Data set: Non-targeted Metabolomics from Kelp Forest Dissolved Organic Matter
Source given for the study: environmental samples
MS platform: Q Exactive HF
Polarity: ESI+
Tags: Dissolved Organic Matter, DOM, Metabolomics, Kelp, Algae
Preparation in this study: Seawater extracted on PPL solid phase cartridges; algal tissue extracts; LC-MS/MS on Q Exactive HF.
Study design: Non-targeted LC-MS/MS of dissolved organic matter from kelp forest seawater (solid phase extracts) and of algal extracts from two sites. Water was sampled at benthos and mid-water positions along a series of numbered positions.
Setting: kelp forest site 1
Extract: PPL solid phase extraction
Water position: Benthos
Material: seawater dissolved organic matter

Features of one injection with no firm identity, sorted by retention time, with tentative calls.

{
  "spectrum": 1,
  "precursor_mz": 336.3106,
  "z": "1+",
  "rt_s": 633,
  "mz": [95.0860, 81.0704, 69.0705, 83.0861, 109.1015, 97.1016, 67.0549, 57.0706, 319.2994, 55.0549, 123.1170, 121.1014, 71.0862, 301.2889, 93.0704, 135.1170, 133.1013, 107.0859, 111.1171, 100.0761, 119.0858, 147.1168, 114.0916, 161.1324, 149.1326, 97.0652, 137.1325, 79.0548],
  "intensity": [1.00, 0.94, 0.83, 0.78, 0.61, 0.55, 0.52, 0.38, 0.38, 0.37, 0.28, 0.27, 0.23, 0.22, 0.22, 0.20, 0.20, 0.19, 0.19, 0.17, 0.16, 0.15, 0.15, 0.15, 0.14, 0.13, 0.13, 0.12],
  "ann": ["C7H11+", "C6H9+", "C5H9+", "C6H11+", "C8H13+", "C7H13+", "C5H7+", "C4H9+", "", "C4H7+", "C9H15+", "C9H13+", "C5H11+", "", "C7H9+", "C10H15+", "C10H13+", "C8H11+", "C8H15+", "", "C9H11+", "C11H15+ loss of C7H27NO4", "", "C12H17+ loss of C6H25NO4", "C11H17+ loss of C7H25NO4", "C6H9O+", "C10H17+ loss of C8H25NO4", "C6H7+"]
}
Ion C18H42NO4+, likely [M+NH4]+ of C18H38O4; structure open.

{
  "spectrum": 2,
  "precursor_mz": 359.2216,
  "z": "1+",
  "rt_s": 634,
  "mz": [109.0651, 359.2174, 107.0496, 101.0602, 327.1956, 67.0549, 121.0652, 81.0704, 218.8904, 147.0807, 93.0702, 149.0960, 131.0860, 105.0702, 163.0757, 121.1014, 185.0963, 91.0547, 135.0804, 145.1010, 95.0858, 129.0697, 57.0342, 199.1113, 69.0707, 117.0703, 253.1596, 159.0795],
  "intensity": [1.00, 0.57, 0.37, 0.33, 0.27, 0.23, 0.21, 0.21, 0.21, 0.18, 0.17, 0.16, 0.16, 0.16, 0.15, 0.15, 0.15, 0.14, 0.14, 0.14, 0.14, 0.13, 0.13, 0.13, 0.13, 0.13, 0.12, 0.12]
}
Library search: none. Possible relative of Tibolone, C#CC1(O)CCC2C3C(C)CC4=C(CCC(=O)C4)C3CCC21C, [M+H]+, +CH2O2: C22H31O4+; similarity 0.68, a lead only. Ranked ion formulas (unconfirmed): C22H31O4+, score 0.81. Assuming C22H31O4+: assigned ions: 327.1956 C21H27O3+, 253.1596 C18H21O+, 185.0963 C13H13O+, 163.0757 C10H11O2+, 149.0960 C10H13O+, 147.0807 C10H11O+, 145.1010 C11H13+, 135.0804 C9H11O+, 131.0860 C10H11+, 129.0697 C10H9+, 121.1014 C9H13+, 121.0652 C8H9O+, 117.0703 C9H9+, 109.0651 C7H9O+, 107.0496 C7H7O+, 105.0702 C8H9+, 101.0602 C5H9O2+, 95.0858 C7H11+, 93.0702 C7H9+, 91.0547 C7H7+, 81.0704 C6H9+, 69.0707 C5H9+, 67.0549 C5H7+, 57.0342 C3H5O+. Mass differences fit CH4O to 327.1956.

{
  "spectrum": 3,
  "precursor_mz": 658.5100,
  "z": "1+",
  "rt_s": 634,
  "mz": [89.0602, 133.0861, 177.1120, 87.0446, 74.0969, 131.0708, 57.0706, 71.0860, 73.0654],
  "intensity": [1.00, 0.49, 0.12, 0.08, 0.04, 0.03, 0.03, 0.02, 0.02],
  "ann": ["C4H9O2+", "C6H13O3+", "C8H17O4+", "C4H7O2+", "", "", "", "", ""]
}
Ion C33H72NO11+, likely [M+NH4]+ of C33H68O11; structure open. Likely class: Organooxygen compounds.
Possible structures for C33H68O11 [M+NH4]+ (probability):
- C13-Alcohol-10-ethoxylate, CCCCCCCCCCCCCOCCOCCOCCOCCOCCOCCOCCOCCOCCOCCO, p=0.23
- CCCCCCCCCCCC(C)OCCOCCOCCOCCOCCOCCOCCOCCOCCOCCO, p=0.20
- CC(C)CCCCCCCCCCOCCOCCOCCOCCOCCOCCOCCOCCOCCOCCO, p=0.05
- none of these, p=0.52

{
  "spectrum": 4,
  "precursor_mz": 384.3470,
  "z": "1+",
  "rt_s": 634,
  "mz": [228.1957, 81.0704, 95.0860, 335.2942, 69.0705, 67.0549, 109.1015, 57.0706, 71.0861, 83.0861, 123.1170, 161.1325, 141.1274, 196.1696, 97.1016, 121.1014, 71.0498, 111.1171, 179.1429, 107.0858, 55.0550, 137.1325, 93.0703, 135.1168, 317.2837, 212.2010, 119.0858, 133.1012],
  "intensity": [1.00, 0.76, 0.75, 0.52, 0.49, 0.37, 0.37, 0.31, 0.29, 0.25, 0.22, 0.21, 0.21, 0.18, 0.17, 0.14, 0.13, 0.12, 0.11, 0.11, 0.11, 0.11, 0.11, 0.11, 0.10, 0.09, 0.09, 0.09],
  "ann": ["C13H26NO2+ loss of C10H20O", "C6H9+", "C7H11+", "", "C5H9+", "C5H7+", "C8H13+", "C4H9+", "C5H11+", "C6H11+", "C9H15+", "C12H17+", "C9H17O+", "C12H22NO+ loss of C11H24O2", "C7H13+", "C9H13+", "C4H7O+", "C8H15+", "C12H19O+", "C8H11+", "C4H7+", "C10H17+", "C7H9+", "C10H15+", "", "C13H26NO+ loss of C10H20O2", "C9H11+", "C10H13+"]
}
Ion C23H46NO3+, likely [M+H]+ of C23H45NO3; structure open.

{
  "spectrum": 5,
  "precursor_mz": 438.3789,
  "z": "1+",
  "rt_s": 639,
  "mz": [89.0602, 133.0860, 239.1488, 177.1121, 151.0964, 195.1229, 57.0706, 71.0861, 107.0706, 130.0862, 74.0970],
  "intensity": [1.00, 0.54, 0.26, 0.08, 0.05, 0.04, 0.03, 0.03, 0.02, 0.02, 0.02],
  "ann": ["", "", "C10H23O6+ loss of C13H29N", "", "C6H15O4+", "", "", "", "", "", ""]
}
Ion C23H52NO6+, likely [M+NH4]+ of C23H48O6; structure open. Likely class: Organooxygen compounds.
Possible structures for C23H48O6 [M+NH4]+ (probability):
- 2-[2-[2-[2-(2-tridecoxyethoxy)ethoxy]ethoxy]ethoxy]ethanol, CCCCCCCCCCCCCOCCOCCOCCOCCOCCO, p=0.20
- CCCCCCCCCCCC(C)OCCOCCOCCOCCOCCO (in silico), p=0.11
- none of these, p=0.69

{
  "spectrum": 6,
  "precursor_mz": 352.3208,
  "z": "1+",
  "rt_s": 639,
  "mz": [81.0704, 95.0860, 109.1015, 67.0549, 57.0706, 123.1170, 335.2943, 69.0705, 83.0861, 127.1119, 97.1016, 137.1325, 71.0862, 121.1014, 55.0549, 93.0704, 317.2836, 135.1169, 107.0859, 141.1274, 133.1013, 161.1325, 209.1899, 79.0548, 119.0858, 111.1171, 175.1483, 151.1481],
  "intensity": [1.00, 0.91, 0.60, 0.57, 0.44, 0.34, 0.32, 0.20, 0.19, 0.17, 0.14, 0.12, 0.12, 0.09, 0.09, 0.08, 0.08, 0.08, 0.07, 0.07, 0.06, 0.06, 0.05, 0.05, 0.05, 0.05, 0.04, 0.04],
  "ann": ["C6H9+", "C7H11+", "C8H13+", "C5H7+", "C4H9+", "C9H15+", "", "C5H9+", "C6H11+", "C8H15O+", "C7H13+", "C10H17+", "C5H11+", "C9H13+", "C4H7+", "C7H9+", "", "C10H15+", "C8H11+", "C9H17O+", "C10H13+", "C12H17+ loss of C10H25NO2", "C14H25O+ loss of C8H17NO", "C6H7+", "C9H11+", "C8H15+", "C13H19+ loss of C9H23NO2", "C11H19+"]
}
A weak lead: FA 22:3, C22H38O2, [M+NH4]+.

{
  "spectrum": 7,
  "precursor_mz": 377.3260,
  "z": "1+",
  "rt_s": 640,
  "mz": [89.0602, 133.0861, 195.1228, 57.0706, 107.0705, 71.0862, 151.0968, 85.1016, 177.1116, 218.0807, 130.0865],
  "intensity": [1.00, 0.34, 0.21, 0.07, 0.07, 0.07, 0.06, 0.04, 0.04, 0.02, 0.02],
  "ann": ["", "", "C8H19O5+ loss of C13H26", "C4H9+", "C4H11O3+", "C5H11+", "C6H15O4+", "", "", "", ""]
}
[M+H]+ of C21H44O5; a weak lead is 2-[2-[2-(2-tridecoxyethoxy)ethoxy]ethoxy]ethanol, CCCCCCCCCCCCCOCCOCCOCCOCCO or something close to it.
Possible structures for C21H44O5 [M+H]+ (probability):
- 2-[2-[2-(2-tridecoxyethoxy)ethoxy]ethoxy]ethanol, CCCCCCCCCCCCCOCCOCCOCCOCCO, p=0.58
- none of these, p=0.42

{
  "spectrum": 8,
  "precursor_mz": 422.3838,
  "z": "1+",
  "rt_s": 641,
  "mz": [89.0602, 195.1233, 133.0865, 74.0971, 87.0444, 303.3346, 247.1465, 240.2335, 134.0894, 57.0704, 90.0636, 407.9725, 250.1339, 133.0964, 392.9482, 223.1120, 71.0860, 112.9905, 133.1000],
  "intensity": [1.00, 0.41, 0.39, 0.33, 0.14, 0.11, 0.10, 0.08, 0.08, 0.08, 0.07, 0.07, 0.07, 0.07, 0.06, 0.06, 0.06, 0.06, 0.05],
  "ann": ["", "C8H19O5+", "", "", "C4H7O2+", "", "", "", "", "C4H9+", "", "", "", "", "", "", "C5H11+", "", ""]
}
Tentative composition C23H52NO5+.

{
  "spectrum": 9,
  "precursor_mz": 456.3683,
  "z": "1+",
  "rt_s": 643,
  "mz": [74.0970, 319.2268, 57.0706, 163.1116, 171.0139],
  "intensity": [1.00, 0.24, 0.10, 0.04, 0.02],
  "ann": ["C4H12N+", "", "C4H9+", "C11H15O+", ""]
}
Tentative composition C26H50NO5+.

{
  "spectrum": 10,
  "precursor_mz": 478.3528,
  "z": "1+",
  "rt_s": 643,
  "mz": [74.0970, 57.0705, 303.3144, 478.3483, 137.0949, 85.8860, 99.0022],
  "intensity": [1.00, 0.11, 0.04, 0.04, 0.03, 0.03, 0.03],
  "ann": ["C4H12N+", "C4H9+", "", "", "", "", ""]
}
Tentative composition C28H48NO5+.
Possible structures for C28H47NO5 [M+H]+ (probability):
- CCCCNC(=O)CC(O)CC(O)CCC1C(C)C=CC2=CC(C)CC(OC(=O)C(C)CC)C21, p=0.12
- none of these, p=0.88

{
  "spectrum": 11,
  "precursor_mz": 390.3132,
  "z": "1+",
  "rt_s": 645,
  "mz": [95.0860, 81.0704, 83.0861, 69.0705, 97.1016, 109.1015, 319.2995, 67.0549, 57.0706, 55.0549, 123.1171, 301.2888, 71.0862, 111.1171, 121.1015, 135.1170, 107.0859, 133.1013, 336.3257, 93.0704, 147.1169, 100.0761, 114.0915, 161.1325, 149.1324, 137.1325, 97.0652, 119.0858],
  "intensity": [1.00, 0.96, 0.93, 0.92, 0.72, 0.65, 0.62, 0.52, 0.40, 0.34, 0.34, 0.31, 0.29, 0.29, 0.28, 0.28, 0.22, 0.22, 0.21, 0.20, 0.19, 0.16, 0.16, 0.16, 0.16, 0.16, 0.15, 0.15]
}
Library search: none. Ranked ion formulas (unconfirmed): C21H45NO3P+, score 0.08. Low-mass fragments fit 161.1325 C12H17+, 147.1169 C11H15+, 137.1325 C10H17+, 135.1170 C10H15+, 133.1013 C10H13+, 123.1171 C9H15+, 121.1015 C9H13+, 119.0858 C9H11+, 114.0915 C6H12NO+, 111.1171 C8H15+, 109.1015 C8H13+, 107.0859 C8H11+, 100.0761 C5H10NO+, 97.1016 C7H13+, 97.0652 C6H9O+, 95.0860 C7H11+, 93.0704 C7H9+, 83.0861 C6H11+, 81.0704 C6H9+, 71.0862 C5H11+, 69.0705 C5H9+, 67.0549 C5H7+.

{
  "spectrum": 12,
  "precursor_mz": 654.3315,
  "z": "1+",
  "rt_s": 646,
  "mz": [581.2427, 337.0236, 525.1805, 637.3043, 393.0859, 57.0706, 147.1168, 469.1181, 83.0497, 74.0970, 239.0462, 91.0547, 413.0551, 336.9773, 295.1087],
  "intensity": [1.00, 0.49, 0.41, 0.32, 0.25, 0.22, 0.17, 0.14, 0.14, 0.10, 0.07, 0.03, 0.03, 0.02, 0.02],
  "ann": ["C29H43O8P2+ loss of C4H11N", "", "C25H35O8P2+ loss of C8H19N", "", "", "C4H9+", "C11H15+", "C21H27O8P2+ loss of C12H27N", "C5H7O+", "", "", "", "", "", ""]
}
[M+NH4]+ of C33H50O8P2; best candidate, uncertain: CC(C)(C)c1ccc(OP2(=O)OCC3(CO2)COP(=O)(Oc2ccc(C(C)(C)C)cc2C(C)(C)C)OC3)c(C(C)(C)C)c1.
Possible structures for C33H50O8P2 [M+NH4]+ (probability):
- CC(C)(C)c1ccc(OP2(=O)OCC3(CO2)COP(=O)(Oc2ccc(C(C)(C)C)cc2C(C)(C)C)OC3)c(C(C)(C)C)c1, p=0.65
- none of these, p=0.35

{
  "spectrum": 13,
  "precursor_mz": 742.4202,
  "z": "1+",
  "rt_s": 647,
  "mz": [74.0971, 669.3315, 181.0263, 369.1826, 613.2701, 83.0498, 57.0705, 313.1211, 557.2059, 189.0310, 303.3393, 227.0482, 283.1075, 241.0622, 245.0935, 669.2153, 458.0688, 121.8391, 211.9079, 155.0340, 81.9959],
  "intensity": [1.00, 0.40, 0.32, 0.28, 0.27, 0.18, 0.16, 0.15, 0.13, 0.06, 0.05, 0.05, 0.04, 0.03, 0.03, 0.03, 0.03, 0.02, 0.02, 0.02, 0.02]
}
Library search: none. No formula scored well. Low-mass fragments fit 83.0498 C5H7O+, 74.0971 C4H12N+, 57.0705 C4H9+.

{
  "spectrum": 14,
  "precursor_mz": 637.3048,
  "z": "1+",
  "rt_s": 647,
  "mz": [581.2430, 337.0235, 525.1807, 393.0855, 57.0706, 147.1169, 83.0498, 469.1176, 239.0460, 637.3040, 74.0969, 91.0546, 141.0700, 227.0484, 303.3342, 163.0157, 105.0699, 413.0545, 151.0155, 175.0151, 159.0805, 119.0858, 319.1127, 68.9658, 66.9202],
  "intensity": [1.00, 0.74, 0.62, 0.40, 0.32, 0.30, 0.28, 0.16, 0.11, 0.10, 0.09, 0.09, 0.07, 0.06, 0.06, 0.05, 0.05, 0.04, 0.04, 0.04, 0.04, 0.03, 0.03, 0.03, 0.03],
  "ann": ["C29H43O8P2+ loss of C4H8", "", "C25H35O8P2+ loss of C8H16", "", "C4H9+", "C11H15+", "C5H7O+", "C21H27O8P2+ loss of C12H24", "C4H17O7P2+", "C33H51O8P2+ precursor", "", "C7H7+", "C11H9+", "C10H12O4P+", "", "C5H8O4P+", "C8H9+", "", "", "", "", "", "", "", ""]
}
[M+H]+ of C33H50O8P2; best candidate, uncertain: CC(C)(C)c1ccc(OP2(=O)OCC3(CO2)COP(=O)(Oc2ccc(C(C)(C)C)cc2C(C)(C)C)OC3)c(C(C)(C)C)c1.
Possible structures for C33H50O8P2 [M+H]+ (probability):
- CC(C)(C)c1ccc(OP2(=O)OCC3(CO2)COP(=O)(Oc2ccc(C(C)(C)C)cc2C(C)(C)C)OC3)c(C(C)(C)C)c1, p=0.64
- none of these, p=0.36

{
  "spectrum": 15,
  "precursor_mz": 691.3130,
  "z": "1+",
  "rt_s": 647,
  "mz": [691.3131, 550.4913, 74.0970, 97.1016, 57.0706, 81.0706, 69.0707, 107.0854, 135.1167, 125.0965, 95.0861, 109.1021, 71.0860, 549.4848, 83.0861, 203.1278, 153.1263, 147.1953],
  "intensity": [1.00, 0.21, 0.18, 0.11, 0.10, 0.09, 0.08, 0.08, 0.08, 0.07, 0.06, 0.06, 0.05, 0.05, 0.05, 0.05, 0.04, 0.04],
  "ann": ["C34H54NaO9P2+ precursor", "", "", "C7H13+", "C4H9+", "C6H9+", "C5H9+", "C8H11+", "C10H15+", "C8H13O+", "C7H11+", "C8H13+", "C5H11+", "", "C6H11+", "C10H19O4+", "C8H18NaO+", ""]
}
Ion C34H54NaO9P2+, likely [M+Na]+ of C34H54O9P2; structure open. This ion alone may not settle the call.

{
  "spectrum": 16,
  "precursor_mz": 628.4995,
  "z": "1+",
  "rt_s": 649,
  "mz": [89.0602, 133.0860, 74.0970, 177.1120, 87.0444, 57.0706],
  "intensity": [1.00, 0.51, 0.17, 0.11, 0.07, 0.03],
  "ann": ["C4H9O2+", "C6H13O3+", "", "C8H17O4+", "C4H7O2+", ""]
}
[M+NH4]+ of C32H66O10; a weak lead is CCCCCCCCCCCCCCOCCOCCOCCOCCOCCOCCOCCOCCOCCO or something close to it. Likely class: Organooxygen compounds.
Possible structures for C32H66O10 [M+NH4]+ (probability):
- CCCCCCCCCCCCCCOCCOCCOCCOCCOCCOCCOCCOCCOCCO, p=0.53
- none of these, p=0.47

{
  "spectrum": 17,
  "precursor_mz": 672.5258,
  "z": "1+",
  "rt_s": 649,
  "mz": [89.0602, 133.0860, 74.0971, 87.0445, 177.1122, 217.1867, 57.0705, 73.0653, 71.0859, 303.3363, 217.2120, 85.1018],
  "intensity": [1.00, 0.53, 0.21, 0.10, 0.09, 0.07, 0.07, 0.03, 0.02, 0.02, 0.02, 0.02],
  "ann": ["C4H9O2+", "C6H13O3+", "", "C4H7O2+", "C8H17O4+", "", "C4H9+", "", "", "", "", ""]
}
Tentative composition C34H74NO11+. Likely class: Organooxygen compounds.

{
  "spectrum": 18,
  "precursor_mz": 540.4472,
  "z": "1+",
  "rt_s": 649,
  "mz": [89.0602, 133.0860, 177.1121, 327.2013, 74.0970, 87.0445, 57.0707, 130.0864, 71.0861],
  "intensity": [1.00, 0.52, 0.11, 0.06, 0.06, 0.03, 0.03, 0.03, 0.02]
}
[M+NH4]+ of C28H58O8; a weak lead is CCCCCCCCCCCCCCOCCOCCOCCOCCOCCOCCOCCO or something close to it. Likely class: Organooxygen compounds.
Possible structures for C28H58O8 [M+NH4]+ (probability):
- CCCCCCCCCCCCCCOCCOCCOCCOCCOCCOCCOCCO, p=0.60
- none of these, p=0.40

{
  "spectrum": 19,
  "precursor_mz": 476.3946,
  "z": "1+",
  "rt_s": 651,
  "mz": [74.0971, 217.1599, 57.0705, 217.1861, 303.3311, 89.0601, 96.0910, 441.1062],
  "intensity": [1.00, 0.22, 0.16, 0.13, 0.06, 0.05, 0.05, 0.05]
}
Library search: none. Ranked ion formulas (unconfirmed): C26H54NO6+, score 0.81. Assuming C26H54NO6+: assigned ions: 217.1599 C15H21O+, 57.0705 C4H9+.
